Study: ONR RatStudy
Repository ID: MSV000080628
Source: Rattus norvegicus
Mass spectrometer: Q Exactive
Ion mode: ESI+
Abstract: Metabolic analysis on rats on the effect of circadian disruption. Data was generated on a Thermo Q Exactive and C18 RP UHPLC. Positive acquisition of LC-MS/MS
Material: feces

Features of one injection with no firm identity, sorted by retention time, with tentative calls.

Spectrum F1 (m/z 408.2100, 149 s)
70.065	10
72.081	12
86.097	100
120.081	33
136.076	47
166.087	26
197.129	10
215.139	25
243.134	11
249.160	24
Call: Fragments with one fitting formula: 120.081 C8H10N+, 86.097 C5H12N+, 72.081 C4H10N+, 70.065 C4H8N+. Possible markers: 120.081 (phenylalanine immonium), 86.097 (leucine or isoleucine immonium). Formula: undetermined. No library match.

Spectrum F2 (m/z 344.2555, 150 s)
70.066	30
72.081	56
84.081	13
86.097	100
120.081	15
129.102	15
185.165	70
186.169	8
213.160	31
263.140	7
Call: [M+H]+ of C17H33N3O4; a weak lead is Val-Leu-Ile, CCC(C)C(NC(=O)C(CC(C)C)NC(=O)C(N)C(C)C)C(=O)O or something close to it. Class: Polypeptides.
Candidates for C17H33N3O4 [M+H]+, with the chance of each: Val-Ile-Ile, CCC(C)C(NC(=O)C(NC(=O)C(N)C(C)C)C(C)CC)C(=O)O, p=6%; Val-Ile-Leu, CCC(C)C(NC(=O)C(N)C(C)C)C(=O)NC(CC(C)C)C(=O)O, p=4%; Val-Leu-Ile, CCC(C)C(NC(=O)C(CC(C)C)NC(=O)C(N)C(C)C)C(=O)O, p=3%; not listed, p=87%
Peak formulas, by exact mass: 213.160 C11H21N2O2+; 185.165 C10H21N2O+; 129.102 C6H13N2O+; 120.081 C8H10N+; 86.097 C5H12N+; 84.081 C5H10N+; 72.081 C4H10N+; 70.066 C4H8N+

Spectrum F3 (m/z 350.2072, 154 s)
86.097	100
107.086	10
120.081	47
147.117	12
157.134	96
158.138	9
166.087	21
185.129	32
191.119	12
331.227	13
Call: Likely formula C18H27N3O4 ([M+H]+, ion C18H28N3O4+). Class: Polypeptides.
Candidates for C18H27N3O4 [M+H]+, with the chance of each: Ala-Ile-Phe, CCC(C)C(NC(=O)C(C)N)C(=O)NC(Cc1ccccc1)C(=O)O, p=8%; Leu-Ala-Phe, CC(C)CC(N)C(=O)NC(C)C(=O)NC(Cc1ccccc1)C(=O)O, p=5%; not listed, p=87%
Peak formulas, by exact mass: 191.119 C11H15N2O+; 185.129 C9H17N2O2+; 166.087 C9H12NO2+; 157.134 C8H17N2O+; 147.117 C11H15+; 120.081 C8H10N+; 107.086 C8H11+; 86.097 C5H12N+

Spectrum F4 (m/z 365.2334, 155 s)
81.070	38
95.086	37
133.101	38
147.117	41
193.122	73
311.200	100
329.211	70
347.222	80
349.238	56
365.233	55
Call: Mass differences fit H2O to 347.222, 2 H2O to 329.211. Fragments with one fitting formula: 147.117 C11H15+, 133.101 C10H13+, 95.086 C7H11+, 81.070 C6H9+. Formula: undetermined. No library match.

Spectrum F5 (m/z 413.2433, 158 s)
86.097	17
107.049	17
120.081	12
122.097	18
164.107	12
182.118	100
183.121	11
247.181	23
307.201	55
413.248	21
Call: Ion formula probably C24H33N2O4+.
Peak formulas, by exact mass: 413.248 C24H33N2O4+ precursor; 307.201 C17H27N2O3+; 247.181 C15H23N2O+; 182.118 C10H16NO2+; 164.107 C10H14NO+; 122.097 C8H12N+; 120.081 C8H10N+; 107.049 C7H7O+; 86.097 C5H12N+

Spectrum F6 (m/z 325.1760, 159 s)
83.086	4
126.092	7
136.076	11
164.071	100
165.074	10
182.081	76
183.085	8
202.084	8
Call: Composition C19H26NaO3+; not identified further. This ion alone may not settle the call. Much of the strong signal is not assigned to this ion.

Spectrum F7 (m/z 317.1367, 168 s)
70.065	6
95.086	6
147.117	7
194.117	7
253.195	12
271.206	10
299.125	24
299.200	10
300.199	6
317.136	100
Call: Mass differences fit H2O to 299.125. Fragments with one fitting formula: 147.117 C11H15+, 95.086 C7H11+, 70.065 C4H8N+. Possible markers: 70.065 (proline immonium). Formula: undetermined. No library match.

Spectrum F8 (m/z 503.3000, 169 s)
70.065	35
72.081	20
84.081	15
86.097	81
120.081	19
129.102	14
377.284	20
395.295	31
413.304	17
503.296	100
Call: Fragments with one fitting formula: 120.081 C8H10N+, 86.097 C5H12N+, 84.081 C5H10N+, 72.081 C4H10N+, 70.065 C4H8N+. Possible markers: 120.081 (phenylalanine immonium), 86.097 (leucine or isoleucine immonium), 84.081 (lysine or pipecolate immonium). Formula: undetermined. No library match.

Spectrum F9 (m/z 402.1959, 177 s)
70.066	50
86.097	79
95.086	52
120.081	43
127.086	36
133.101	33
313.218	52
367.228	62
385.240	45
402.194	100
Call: Fragments with one fitting formula: 133.101 C10H13+, 120.081 C8H10N+, 95.086 C7H11+, 86.097 C5H12N+, 70.066 C4H8N+. Possible markers: 120.081 (phenylalanine immonium), 86.097 (leucine or isoleucine immonium), 70.066 (proline immonium). Formula: undetermined. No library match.

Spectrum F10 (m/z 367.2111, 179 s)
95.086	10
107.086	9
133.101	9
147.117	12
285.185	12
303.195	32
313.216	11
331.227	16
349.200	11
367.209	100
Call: Likely formula C20H30O6 ([M+H]+, ion C20H31O6+). A better scan would help confirm this.
Peak formulas, by exact mass: 367.209 C20H31O6+ precursor; 349.200 C20H29O5+ (H2O lost); 303.195 C19H27O3+ (CH2O2 + H2O lost); 285.185 C19H25O2+ (CH6O4 lost); 147.117 C11H15+; 133.101 C10H13+; 107.086 C8H11+; 95.086 C7H11+

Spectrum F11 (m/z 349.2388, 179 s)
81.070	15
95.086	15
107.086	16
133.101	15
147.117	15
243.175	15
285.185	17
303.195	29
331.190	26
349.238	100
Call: [M+H]+ of C21H32O4; a weak lead is Alfadolone, CC12CC(=O)C3C(CCC4CC(O)CCC43C)C1CCC2C(=O)CO or something close to it. Class: Steroids and steroid derivatives.
Candidates, with the chance of each: Alfadolone, CC12CC(=O)C3C(CCC4CC(O)CCC43C)C1CCC2C(=O)CO as [M+H]+, p=46%; CC(=O)C1CCC2C3CCC4CC(O)C(O)CC4(C)C3C(=O)CC12C as [M+H]+, p=7%; CC(=O)C1(O)CCC2C3CCC4CC(O)CCC4(C)C3C(=O)CC21C as [M+H]+, p=6%; CC12CCC(O)CC1CCC1C2C(O)CC2(C)C1CCC2(O)C(=O)CO as [M+H-H2O]+, p=6%; not listed, p=35%
Peak formulas, by exact mass: 349.238 C21H33O4+ precursor; 303.195 C19H27O3+ (C2H6O lost); 285.185 C19H25O2+ (C2H8O2 lost); 243.175 C17H23O+; 147.117 C11H15+; 133.101 C10H13+; 107.086 C8H11+; 95.086 C7H11+; 81.070 C6H9+

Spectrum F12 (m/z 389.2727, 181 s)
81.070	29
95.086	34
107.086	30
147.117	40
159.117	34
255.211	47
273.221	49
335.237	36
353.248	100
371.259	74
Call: Fragments with one fitting formula: 159.117 C12H15+, 147.117 C11H15+, 107.086 C8H11+, 95.086 C7H11+, 81.070 C6H9+. Formula: undetermined. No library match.

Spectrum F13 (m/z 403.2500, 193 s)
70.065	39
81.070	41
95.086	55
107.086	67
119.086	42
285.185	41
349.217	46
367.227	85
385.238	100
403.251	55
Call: Mass differences fit 2 H2O to 367.227. Fragments with one fitting formula: 119.086 C9H11+, 107.086 C8H11+, 95.086 C7H11+, 81.070 C6H9+, 70.065 C4H8N+. Possible markers: 70.065 (proline immonium). Formula: undetermined. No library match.

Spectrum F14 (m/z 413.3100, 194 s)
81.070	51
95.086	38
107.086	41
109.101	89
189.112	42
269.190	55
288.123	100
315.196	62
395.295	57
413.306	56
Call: Fragments with one fitting formula: 109.101 C8H13+, 107.086 C8H11+, 95.086 C7H11+, 81.070 C6H9+. Formula: undetermined. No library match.

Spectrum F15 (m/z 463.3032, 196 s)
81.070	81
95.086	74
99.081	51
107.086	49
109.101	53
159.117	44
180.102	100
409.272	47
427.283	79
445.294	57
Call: Mass differences fit H2O to 445.294, 2 H2O to 427.283, 3 H2O to 409.272. Fragments with one fitting formula: 159.117 C12H15+, 109.101 C8H13+, 107.086 C8H11+, 95.086 C7H11+, 81.070 C6H9+. Formula: undetermined. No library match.

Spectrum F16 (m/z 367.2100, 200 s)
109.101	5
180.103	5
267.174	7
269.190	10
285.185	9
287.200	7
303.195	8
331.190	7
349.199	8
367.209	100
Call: Mass differences fit H2O to 349.199, 2 H2O to 331.190, CH2O2 + H2O to 303.195. Fragments with one fitting formula: 109.101 C8H13+. Formula: undetermined. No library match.

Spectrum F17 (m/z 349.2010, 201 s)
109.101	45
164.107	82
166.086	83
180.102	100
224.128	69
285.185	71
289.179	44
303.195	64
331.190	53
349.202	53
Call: Ion formula probably C20H29O5+.
Peak formulas, by exact mass: 349.202 C20H29O5+ precursor; 331.190 C20H27O4+ (H2O lost); 303.195 C19H27O3+ (CH2O2 lost); 289.179 C18H25O3+ (C2H4O2 lost); 285.185 C19H25O2+ (CH2O2 + H2O lost); 109.101 C8H13+

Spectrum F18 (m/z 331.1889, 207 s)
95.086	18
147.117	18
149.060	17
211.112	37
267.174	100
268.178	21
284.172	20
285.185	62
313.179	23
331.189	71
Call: Likely formula C20H26O4 ([M+H]+, ion C20H27O4+).
Candidates for C20H26O4 [M+H]+, with the chance of each: 15-Hydroxy-7-oxodehydroabietic acid, CC(C)(O)c1ccc2c(c1)C(=O)CC1C(C)(C(=O)O)CCCC21C, p=17%; C=C1C(=O)C23CCC4C(C)(C(=O)O)CCCC4(C)C2=CCC1(O)C3, p=9%; C=C(CO)c1ccc2c(c1)C(O)CC1C(C)(C(=O)O)CCCC21C, p=7%; C=C1C(=O)C23CC1CC=C2C1(C)CCCC(C)(C(=O)O)C1C(O)C3, p=4%; not listed, p=63%
Peak formulas, by exact mass: 331.189 C20H27O4+ precursor; 313.179 C20H25O3+ (H2O lost); 285.185 C19H25O2+ (CH2O2 lost); 267.174 C19H23O+ (CH2O2 + H2O lost); 211.112 C15H15O+; 149.060 C9H9O2+; 147.117 C11H15+; 95.086 C7H11+

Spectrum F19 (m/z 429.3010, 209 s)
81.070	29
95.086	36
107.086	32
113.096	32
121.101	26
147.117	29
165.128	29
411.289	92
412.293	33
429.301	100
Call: Composition C27H41O4+; not identified further. A better scan would help confirm this.
Candidates, with the chance of each: Ecdysone, CC(C(O)CCC(C)(C)O)C1CCC2(O)C3=CC(=O)C4CC(O)C(O)CC4(C)C3CCC12C as [M+H-2H2O]+, p=25%; 17(20)-Dehydrocryptogenin, CC(C(=O)CCC(C)CO)=C1C(=O)CC2C3CC=C4CC(O)CCC4(C)C3CCC12C as [M+H]+, p=7%; 2-Deoxy-20-hydroxyecdysone, CC(C)(O)CCC(O)C(C)(O)C1CCC2(O)C3=CC(=O)C4CC(O)CCC4(C)C3CCC12C as [M+H-2H2O]+, p=4%; CC(C)(O)CCC(O)C(C)(O)C1CCC2C3=CC(=O)C4CC(O)C(O)CC4(C)C3CCC21C as [M+H-2H2O]+, p=4%; not listed, p=60%
Peak formulas, by exact mass: 429.301 C27H41O4+ precursor; 411.289 C27H39O3+ (H2O lost); 165.128 C11H17O+; 147.117 C11H15+; 121.101 C9H13+; 113.096 C7H13O+; 107.086 C8H11+; 95.086 C7H11+; 81.070 C6H9+

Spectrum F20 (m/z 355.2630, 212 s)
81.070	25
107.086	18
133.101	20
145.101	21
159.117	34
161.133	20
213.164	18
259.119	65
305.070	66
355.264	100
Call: Ion formula probably C24H35O2+.
Peak formulas, by exact mass: 355.264 C24H35O2+ precursor; 213.164 C16H21+; 161.133 C12H17+; 159.117 C12H15+; 145.101 C11H13+; 133.101 C10H13+; 107.086 C8H11+; 81.070 C6H9+

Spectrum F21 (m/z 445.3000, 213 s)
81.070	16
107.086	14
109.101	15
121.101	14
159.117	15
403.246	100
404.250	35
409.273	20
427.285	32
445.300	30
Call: Fragments with one fitting formula: 159.117 C12H15+, 121.101 C9H13+, 109.101 C8H13+, 107.086 C8H11+, 81.070 C6H9+. Formula: undetermined. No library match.

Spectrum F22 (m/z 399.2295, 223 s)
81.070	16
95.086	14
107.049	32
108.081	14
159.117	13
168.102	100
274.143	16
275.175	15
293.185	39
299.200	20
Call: Ion formula probably C23H31N2O4+. A better scan would help confirm this.
Peak formulas, by exact mass: 299.200 C20H27O2+; 293.185 C16H25N2O3+; 275.175 C16H23N2O2+; 274.143 C16H20NO3+; 168.102 C9H14NO2+; 159.117 C12H15+; 108.081 C7H10N+; 107.049 C7H7O+; 95.086 C7H11+; 81.070 C6H9+

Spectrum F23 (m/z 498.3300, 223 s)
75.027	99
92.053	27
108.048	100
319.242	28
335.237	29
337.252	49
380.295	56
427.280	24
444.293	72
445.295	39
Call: Formula: undetermined. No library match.

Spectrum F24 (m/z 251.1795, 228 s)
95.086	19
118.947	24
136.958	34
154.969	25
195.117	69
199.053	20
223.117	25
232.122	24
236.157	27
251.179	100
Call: Composition C19H23+; not identified further. A better scan would help confirm this.

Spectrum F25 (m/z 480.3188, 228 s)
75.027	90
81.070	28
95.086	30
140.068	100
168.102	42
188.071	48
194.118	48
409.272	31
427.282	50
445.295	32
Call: Fragments with one fitting formula: 95.086 C7H11+, 81.070 C6H9+. Formula: undetermined. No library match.

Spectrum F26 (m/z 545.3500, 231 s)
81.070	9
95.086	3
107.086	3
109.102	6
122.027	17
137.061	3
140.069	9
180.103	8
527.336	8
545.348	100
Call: Ion formula probably C32H49O7+. A better scan would help confirm this.
Peak formulas, by exact mass: 545.348 C32H49O7+ precursor; 527.336 C32H47O6+ (H2O lost); 137.061 C8H9O2+; 109.102 C8H13+; 107.086 C8H11+; 95.086 C7H11+; 81.070 C6H9+

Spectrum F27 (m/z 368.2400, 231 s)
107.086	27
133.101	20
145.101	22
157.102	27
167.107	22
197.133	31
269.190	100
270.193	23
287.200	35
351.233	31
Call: Ion formula probably C18H35NNaO5+. This ion alone may not settle the call.
Peak formulas, by exact mass: 197.133 C15H17+; 167.107 C10H15O2+; 157.102 C12H13+; 145.101 C11H13+; 133.101 C10H13+; 107.086 C8H11+

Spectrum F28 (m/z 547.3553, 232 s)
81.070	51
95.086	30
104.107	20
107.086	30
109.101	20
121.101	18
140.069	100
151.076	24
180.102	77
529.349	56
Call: Fragments with one fitting formula: 121.101 C9H13+, 109.101 C8H13+, 107.086 C8H11+, 104.107 C5H14NO+, 95.086 C7H11+, 81.070 C6H9+. Possible markers: 104.107 (choline). Formula: undetermined. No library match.

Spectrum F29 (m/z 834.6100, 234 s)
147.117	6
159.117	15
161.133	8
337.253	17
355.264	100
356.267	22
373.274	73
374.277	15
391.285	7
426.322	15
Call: Ion formula probably C48H84NO10+.
Peak formulas, by exact mass: 426.322 C24H44NO5+; 391.285 C24H39O4+; 373.274 C24H37O3+; 355.264 C24H35O2+; 337.253 C24H33O+; 161.133 C12H17+; 159.117 C12H15+; 147.117 C11H15+

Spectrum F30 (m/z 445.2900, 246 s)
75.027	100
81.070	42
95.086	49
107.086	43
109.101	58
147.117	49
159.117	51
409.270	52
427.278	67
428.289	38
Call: Mass differences fit 2 H2O to 409.270. Fragments with one fitting formula: 159.117 C12H15+, 147.117 C11H15+, 109.101 C8H13+, 107.086 C8H11+, 95.086 C7H11+, 81.070 C6H9+. Tentative formulas, best first: C24H46O3PS+ (91% of fragment height). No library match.

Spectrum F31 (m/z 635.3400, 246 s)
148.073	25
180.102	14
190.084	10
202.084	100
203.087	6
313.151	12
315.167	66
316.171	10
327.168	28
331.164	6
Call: Ion formula probably C33H48N4NaO7+.
Peak formulas, by exact mass: 190.084 C9H13NNaO2+; 180.102 C10H14NO2+; 148.073 C7H11NNaO+

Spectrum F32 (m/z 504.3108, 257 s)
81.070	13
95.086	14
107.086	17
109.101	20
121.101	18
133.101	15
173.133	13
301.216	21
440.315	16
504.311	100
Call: Ion formula probably C27H47NNaO4S+. This ion alone may not settle the call.
Peak formulas, by exact mass: 504.311 C27H47NNaO4S+ precursor; 301.216 C20H29O2+; 173.133 C13H17+; 133.101 C10H13+; 121.101 C9H13+; 109.101 C8H13+; 107.086 C8H11+; 95.086 C7H11+; 81.070 C6H9+

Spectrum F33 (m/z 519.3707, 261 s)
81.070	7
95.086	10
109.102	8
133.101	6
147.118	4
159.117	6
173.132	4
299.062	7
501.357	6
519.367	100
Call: Fragments with one fitting formula: 159.117 C12H15+, 147.118 C11H15+, 133.101 C10H13+, 109.102 C8H13+, 95.086 C7H11+, 81.070 C6H9+. Formula: undetermined. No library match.

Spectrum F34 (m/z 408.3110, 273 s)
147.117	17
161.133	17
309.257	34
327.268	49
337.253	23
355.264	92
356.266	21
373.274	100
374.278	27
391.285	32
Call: [M+NH4]+ of C24H38O4; best candidate, uncertain: 12-Ketolithocholic acid, CC(CCC(=O)O)C1CCC2C3CCC4CC(O)CCC4(C)C3CC(=O)C12C. Class: Steroids and steroid derivatives.
Candidates for C24H38O4 [M+NH4]+, with the chance of each: 12-Ketolithocholic acid, CC(CCC(=O)O)C1CCC2C3CCC4CC(O)CCC4(C)C3CC(=O)C12C, p=57%; 7beta-Hydroxy-12-oxo-5beta-cholan-24-oic Acid, CC(CCC(=O)O)C1CCC2C3C(O)CC4CCCCC4(C)C3CC(=O)C12C, p=7%; 3a,7k-chenodeoxy-cholic-acid, CC(CCC(=O)O)C1CCC2C3C(=O)CC4CC(O)CCC4(C)C3CCC12C, p=6%; not listed, p=30%
Peak formulas, by exact mass: 391.285 C24H39O4+ (NH3 lost); 373.274 C24H37O3+ (H2O + NH3 lost); 355.264 C24H35O2+ (2 H2O + NH3 lost); 337.253 C24H33O+ (H9NO3 lost); 327.268 C23H35O+ (CH7NO3 lost); 309.257 C23H33+ (CH9NO4 lost); 161.133 C12H17+; 147.117 C11H15+
